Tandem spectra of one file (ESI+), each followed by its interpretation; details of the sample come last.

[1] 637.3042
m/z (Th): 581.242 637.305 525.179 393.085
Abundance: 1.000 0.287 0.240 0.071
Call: Formula candidates: C29H49O15+ (score 0.83, explains 94%). The first would be C29H48O15 as [M+H]+. Assuming C29H49O15+: main product ions: 581.242 C25H41O15+, 525.179 C21H33O15+, 393.085 C11H21O15+. Precursor loses C4H8 to 581.242. RT 2244 s.

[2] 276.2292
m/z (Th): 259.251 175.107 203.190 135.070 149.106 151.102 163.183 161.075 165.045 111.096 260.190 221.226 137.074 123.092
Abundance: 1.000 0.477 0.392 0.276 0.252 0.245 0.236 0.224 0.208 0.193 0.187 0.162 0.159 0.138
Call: Ion formula C16H31NNaO+; adduct and structure open. Another ion of the same compound would help confirm this. Some main peaks are unassigned, so the spectrum may be mixed. RT 1310 s.

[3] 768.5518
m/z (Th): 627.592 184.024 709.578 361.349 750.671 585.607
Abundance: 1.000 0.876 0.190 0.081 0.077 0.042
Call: Ion formula probably C43H79NO8P+. RT 3066 s.

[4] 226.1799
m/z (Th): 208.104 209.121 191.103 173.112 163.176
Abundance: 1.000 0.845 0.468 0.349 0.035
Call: Ion formula C13H24NO2+; adduct and structure open. This scan alone may not settle the call. Some main peaks are unassigned, so the spectrum may be mixed. RT 1661 s.

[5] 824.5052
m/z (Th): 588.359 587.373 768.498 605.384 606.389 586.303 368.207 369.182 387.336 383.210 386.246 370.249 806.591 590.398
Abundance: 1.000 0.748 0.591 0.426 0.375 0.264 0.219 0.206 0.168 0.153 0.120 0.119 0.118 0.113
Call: Ion formula probably C48H69N3NaO7+. What was isolated is the M+2 isotope of that ion. RT 2562 s.

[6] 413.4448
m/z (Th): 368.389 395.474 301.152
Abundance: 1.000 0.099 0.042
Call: Formula candidates: C26H57N2O+ (score 0.52, explains 50%). The first would be C26H56N2O as [M+H]+. RT 3250 s.

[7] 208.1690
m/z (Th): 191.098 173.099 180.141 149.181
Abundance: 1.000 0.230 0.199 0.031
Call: Ion formula C13H22NO+; adduct and structure open. This scan alone may not settle the call. Some main peaks are unassigned, so the spectrum may be mixed. RT 1574 s.

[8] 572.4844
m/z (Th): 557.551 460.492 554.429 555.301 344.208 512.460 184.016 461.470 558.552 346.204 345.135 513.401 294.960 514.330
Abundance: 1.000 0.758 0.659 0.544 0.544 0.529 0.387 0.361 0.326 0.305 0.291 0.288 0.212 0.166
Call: Ion formula probably C33H66NO6+. This scan alone may not settle the call. RT 1125 s.

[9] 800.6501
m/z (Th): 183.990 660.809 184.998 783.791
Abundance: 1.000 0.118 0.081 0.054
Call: Ion formula probably C46H91NO7P+. Some main peaks are unassigned, so the spectrum may be mixed. RT 3862 s.

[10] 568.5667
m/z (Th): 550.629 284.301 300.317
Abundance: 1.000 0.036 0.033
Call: Reads as inorganic or metal-containing ion. RT 3588 s.

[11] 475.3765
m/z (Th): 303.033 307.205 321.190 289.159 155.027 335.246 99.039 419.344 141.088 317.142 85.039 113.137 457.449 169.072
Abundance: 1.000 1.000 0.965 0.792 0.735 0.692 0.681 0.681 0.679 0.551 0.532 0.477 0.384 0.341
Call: Ion formula C30H51O4+; adduct and structure open. This scan alone may not settle the call. Some main peaks are unassigned, so the spectrum may be mixed. RT 3014 s.

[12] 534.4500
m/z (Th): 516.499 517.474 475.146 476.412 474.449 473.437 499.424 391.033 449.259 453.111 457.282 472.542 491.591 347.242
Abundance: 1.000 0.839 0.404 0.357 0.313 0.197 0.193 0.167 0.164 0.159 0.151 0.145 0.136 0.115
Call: Ion formula probably C33H60NO4+. RT 4788 s.

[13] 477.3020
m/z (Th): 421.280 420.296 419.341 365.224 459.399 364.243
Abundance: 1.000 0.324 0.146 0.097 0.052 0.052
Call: Ion formula probably C28H44O4P+. What was isolated is the M+2 isotope of that ion. RT 1153 s.

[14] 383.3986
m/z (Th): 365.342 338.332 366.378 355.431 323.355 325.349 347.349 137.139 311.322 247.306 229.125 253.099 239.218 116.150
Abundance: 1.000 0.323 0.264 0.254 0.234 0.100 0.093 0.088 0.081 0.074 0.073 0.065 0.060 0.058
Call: Ion formula probably C24H51N2O+. RT 2248 s.

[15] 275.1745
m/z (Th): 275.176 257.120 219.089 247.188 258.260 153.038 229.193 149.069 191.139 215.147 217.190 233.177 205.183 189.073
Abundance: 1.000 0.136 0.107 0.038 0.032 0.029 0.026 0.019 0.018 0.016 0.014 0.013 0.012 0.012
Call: Ion formula probably C16H23N2O2+. Another ion of the same compound would help confirm this. RT 404 s.

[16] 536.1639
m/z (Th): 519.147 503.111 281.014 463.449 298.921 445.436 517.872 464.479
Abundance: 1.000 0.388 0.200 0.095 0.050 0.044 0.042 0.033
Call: Reads as siloxane background ion. This scan alone may not settle the call. RT 3386 s.

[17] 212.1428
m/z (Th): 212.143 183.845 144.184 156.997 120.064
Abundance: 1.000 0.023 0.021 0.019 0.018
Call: Ion formula probably C15H18N+. RT 121 s.

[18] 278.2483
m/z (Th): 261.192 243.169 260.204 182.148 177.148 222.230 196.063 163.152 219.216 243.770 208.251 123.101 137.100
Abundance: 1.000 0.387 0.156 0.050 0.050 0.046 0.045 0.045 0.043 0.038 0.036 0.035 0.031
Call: Ion formula C18H32NO+; adduct and structure open. This scan alone may not settle the call. Some main peaks are unassigned, so the spectrum may be mixed. RT 1302 s.

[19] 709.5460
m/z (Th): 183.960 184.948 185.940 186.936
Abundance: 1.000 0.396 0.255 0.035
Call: Ion formula probably C37H78N2O8P+. Some main peaks are unassigned, so the spectrum may be mixed. RT 3097 s.

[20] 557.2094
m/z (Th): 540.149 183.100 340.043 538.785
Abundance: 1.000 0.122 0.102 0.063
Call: Ion formula probably C28H38BrN4O3+. Some main peaks are unassigned, so the spectrum may be mixed. RT 1879 s.

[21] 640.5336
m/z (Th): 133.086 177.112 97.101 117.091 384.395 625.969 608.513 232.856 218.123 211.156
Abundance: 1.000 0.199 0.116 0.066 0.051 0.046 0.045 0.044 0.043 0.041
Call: [M+NH4]+ of C34H70O9; a weak lead is CCCCCCCCCCCCCCCCCCOCCOCCOCCOCCOCCOCCOCCOCCO or something close to it. Class: Organooxygen compounds. RT 2012 s.
Annotated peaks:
- 117.091 C6H13O2+
- 97.101 C7H13+
Ranked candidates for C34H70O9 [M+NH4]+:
- CCCCCCCCCCCCCCCCCCOCCOCCOCCOCCOCCOCCOCCOCCO (66%)
- none of these (34%)

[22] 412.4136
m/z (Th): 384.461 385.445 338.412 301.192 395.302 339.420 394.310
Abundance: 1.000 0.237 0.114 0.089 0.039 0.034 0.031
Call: Ion formula probably C26H54NO2+. RT 3650 s.

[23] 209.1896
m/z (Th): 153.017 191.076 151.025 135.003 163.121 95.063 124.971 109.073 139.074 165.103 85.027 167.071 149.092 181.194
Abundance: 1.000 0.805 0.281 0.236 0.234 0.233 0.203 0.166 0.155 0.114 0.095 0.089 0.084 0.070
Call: Not annotated. RT 577 s.

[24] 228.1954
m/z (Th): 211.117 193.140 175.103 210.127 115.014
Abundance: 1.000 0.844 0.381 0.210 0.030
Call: Ion formula probably C13H26NO2+. This scan alone may not settle the call. Some main peaks are unassigned, so the spectrum may be mixed. RT 312 s.

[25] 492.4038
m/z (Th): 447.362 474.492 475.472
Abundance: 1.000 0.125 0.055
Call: Ion formula probably C30H54NO4+. This scan alone may not settle the call. Some main peaks are unassigned, so the spectrum may be mixed. RT 3090 s.

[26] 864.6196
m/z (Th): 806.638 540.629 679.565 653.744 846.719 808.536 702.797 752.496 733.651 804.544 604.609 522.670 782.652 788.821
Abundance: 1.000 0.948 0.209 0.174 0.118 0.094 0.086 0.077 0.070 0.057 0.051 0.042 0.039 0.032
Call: Ion formula probably C46H90NO11S+. RT 3137 s.

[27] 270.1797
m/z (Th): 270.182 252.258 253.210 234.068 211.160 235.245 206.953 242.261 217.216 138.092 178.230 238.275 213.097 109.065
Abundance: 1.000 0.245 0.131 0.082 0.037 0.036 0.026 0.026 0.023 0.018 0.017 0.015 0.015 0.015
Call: Low-mass fragments fit 138.092 C8H12NO+, 109.065 C7H9O+. RT 865 s.

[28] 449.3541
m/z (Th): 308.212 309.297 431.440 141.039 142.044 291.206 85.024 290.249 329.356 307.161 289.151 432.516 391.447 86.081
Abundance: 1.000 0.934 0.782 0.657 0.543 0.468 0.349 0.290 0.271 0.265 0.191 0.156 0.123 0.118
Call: No annotation. RT 2645 s.

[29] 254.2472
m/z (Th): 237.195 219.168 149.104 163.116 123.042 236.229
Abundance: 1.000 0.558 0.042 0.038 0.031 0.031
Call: Ion formula C16H32NO+; adduct and structure open. This scan alone may not settle the call. Some main peaks are unassigned, so the spectrum may be mixed. RT 1344 s.

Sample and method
Sample origin: Homo sapiens
Mass spectrometer: LTQ Orbitrap Velos
Time: 24 hours
Method: lipidomics, positive mode
Material: Calu-3 2B4 cells
Treatment: MERS-CoV delta4b mutant infection
Project: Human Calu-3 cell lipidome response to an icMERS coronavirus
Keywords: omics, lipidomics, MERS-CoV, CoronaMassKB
